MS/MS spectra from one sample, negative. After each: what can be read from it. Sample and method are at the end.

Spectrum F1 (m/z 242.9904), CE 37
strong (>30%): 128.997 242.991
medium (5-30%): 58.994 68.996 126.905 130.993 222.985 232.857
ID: Ion formula probably C5H2F7O3-. Much of the strong signal is not assigned to this ion. tR 49.0 min.

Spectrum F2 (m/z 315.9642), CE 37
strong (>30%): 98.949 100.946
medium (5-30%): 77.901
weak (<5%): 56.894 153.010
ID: Reads as inorganic or metal-containing ion. The spectrum may be mixed. tR 49.0 min.

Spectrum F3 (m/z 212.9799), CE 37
strong (>30%): 168.990 [C3F7- (loss of CO2)]
medium (5-30%): 71.403 72.627 72.630 81.777 94.834 165.688
ID: [M-H]- of C4HF7O2, probably PFBA, O=C(O)C(F)(F)C(F)(F)C(F)(F)F. Likely class: Alkyl halides. A better scan would help confirm this. tR 49.1 min.
Chance of each structure for C4HF7O2 [M-H]-: PFBA, O=C(O)C(F)(F)C(F)(F)C(F)(F)F: 84%; 2,3,3,3-tetrafluoro-2-(trifluoromethyl)propanoic acid, O=C(O)C(F)(C(F)(F)F)C(F)(F)F: 4%; something else: 12%

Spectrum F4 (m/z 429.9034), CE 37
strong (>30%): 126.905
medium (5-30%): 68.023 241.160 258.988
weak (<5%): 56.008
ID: Reads as inorganic or metal-containing ion. tR 49.1 min.

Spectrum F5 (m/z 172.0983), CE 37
strong (>30%): 85.030 [C4H5O2- (loss of C4H9NO)] 172.099 [precursor]
medium (5-30%): 84.082 [C5H10N- (loss of C3H4O3)] 102.887 133.829
ID: Ion C8H14NO3-, likely [M-H]- of C8H15NO3; structure open. tR 49.5 min.

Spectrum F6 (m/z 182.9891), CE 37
strong (>30%): 68.996 [CF3-] 112.986 [C2F3O2- (loss of CHF3)]
weak (<5%): 84.561 107.691 146.515 147.389
ID: The ion is C3HF6O2-. Likely class: Organooxygen compounds. tR 49.2 min.

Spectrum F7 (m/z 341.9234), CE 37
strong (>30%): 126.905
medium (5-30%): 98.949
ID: Reads as inorganic or metal-containing ion. tR 49.4 min.

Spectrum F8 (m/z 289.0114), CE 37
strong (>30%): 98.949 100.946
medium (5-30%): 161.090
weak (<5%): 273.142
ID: Reads as inorganic or metal-containing ion. tR 49.5 min.

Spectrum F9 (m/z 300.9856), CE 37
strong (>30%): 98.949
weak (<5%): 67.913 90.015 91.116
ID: Reads as inorganic or metal-containing ion. The spectrum may be mixed. tR 49.4 min.

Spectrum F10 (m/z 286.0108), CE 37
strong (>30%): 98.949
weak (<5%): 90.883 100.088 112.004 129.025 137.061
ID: Reads as inorganic or metal-containing ion. tR 49.3 min.

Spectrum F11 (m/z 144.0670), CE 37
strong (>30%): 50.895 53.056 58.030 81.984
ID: Ion C6H10NO3-, likely [M-H]- of C6H11NO3; structure open. Much of the strong signal is not assigned to this ion. tR 49.1 min.

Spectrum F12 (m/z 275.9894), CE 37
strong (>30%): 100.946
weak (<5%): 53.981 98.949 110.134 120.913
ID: Reads as inorganic or metal-containing ion. tR 49.3 min.

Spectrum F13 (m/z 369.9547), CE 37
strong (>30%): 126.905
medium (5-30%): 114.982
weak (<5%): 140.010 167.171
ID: Reads as inorganic or metal-containing ion. tR 49.0 min.

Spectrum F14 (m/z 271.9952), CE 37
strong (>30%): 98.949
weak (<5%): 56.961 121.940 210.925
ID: Reads as inorganic or metal-containing ion. tR 49.1 min.

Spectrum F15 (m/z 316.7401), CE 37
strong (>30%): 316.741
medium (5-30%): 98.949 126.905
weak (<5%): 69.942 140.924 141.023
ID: Reads as inorganic or metal-containing ion. tR 49.2 min.

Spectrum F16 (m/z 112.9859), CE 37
strong (>30%): 68.996 [CF3- (loss of CO2)]
medium (5-30%): 71.249
weak (<5%): 112.986 [precursor]
ID: [M-H]- of C2HF3O2; best candidate, uncertain: Trifluoroacetic acid, O=C(O)C(F)(F)F. Likely class: Carboxylic acids and derivatives. A better scan would help confirm this. tR 49.5 min.
Chance of each structure for C2HF3O2 [M-H]-: Trifluoroacetic acid, O=C(O)C(F)(F)F: 55%; 2,2-difluoro-2-hydroxyacetyl fluoride, O=C(F)C(O)(F)F: 8%; 3,3,4-trifluorodioxetane, FC1OOC1(F)F: 3%; something else: 34%

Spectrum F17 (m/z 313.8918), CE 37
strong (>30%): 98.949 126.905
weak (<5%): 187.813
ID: Reads as inorganic or metal-containing ion. The spectrum may be mixed. tR 49.1 min.

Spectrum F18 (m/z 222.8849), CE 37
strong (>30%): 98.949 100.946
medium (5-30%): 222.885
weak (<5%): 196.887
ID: Reads as inorganic or metal-containing ion. tR 49.3 min.

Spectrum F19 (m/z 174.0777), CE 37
strong (>30%): 102.056 [C4H8NO2- (loss of C3H4O2)]
medium (5-30%): 71.407
ID: Ion C7H12NO4-, likely [M-H]- of C7H13NO4; structure open. Likely class: Carboxylic acids and derivatives. tR 49.3 min.
Chance of each structure for C7H13NO4 [M-H]-: Spermidic acid, O=C(O)CCCNCCC(=O)O: 15%; something else: 85%

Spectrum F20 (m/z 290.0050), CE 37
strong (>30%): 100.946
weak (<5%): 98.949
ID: Reads as inorganic or metal-containing ion. tR 49.4 min.

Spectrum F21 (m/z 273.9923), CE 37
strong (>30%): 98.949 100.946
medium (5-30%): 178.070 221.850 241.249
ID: Reads as inorganic or metal-containing ion. The spectrum may be mixed. tR 49.1 min.

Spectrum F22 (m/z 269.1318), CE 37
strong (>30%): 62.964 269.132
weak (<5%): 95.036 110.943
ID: Ion formula probably C14H22O3P-. Likely class: Benzene and substituted derivatives. tR 49.4 min.

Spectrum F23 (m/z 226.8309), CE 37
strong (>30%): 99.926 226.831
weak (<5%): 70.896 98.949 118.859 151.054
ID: Reads as inorganic or metal-containing ion. tR 49.1 min.

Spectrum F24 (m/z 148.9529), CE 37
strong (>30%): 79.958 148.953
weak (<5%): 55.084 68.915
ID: [M-H]- of CHF3O3S, probably Trifluoromethanesulfonic acid, O=S(=O)(O)C(F)(F)F. tR 49.1 min.
Chance of each structure for CHF3O3S [M-H]-: Trifluoromethanesulfonic acid, O=S(=O)(O)C(F)(F)F: 81%; something else: 19%

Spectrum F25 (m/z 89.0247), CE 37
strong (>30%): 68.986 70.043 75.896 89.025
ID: The ion is C3H5O3-. Much of the strong signal is not assigned to this ion. tR 49.3 min.

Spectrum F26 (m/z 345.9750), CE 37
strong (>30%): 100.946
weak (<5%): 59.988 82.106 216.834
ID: Reads as inorganic or metal-containing ion. tR 49.1 min.

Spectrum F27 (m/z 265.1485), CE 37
strong (>30%): 96.960 [HO4S-] 265.149 [precursor]
weak (<5%): 52.861 71.364 98.949 240.513
ID: [M-H]- of C12H26O4S; probably Dodecyl sulfate, CCCCCCCCCCCCOS(=O)(=O)O or a near isomer. Likely class: Organic sulfuric acids and derivatives. A better scan would help confirm this. tR 49.1 min.
Chance of each structure for C12H26O4S [M-H]-: Dodecyl sulfate, CCCCCCCCCCCCOS(=O)(=O)O: 83%; something else: 17%

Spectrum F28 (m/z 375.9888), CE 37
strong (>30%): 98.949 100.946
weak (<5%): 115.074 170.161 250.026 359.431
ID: Reads as inorganic or metal-containing ion. tR 49.3 min.

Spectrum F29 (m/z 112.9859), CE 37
strong (>30%): 68.996 [CF3- (loss of CO2)]
weak (<5%): 72.046
ID: [M-H]- of C2HF3O2; best candidate, uncertain: Trifluoroacetic acid, O=C(O)C(F)(F)F. tR 49.1 min.
Chance of each structure for C2HF3O2 [M-H]-: Trifluoroacetic acid, O=C(O)C(F)(F)F: 65%; 2,2-difluoro-2-hydroxyacetyl fluoride, O=C(F)C(O)(F)F: 10%; 3,3,4-trifluorodioxetane, FC1OOC1(F)F: 4%; something else: 21%

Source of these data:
Sample origin: Mus musculus
Instrument: Thermo Q Exactive Plus Orbitrap
Genotype: wild type
Treatment: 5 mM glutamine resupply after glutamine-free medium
Material: primary hepatocytes
Time: 60 min after glutamine
Run details: chromatography: Other; HILICpak VT50 2D column (150 mm x 2.0 mm, 5 µm particle size, Shodex, Japan)
Study: GLS2KO vs WT mouse hepatocytes
Accession: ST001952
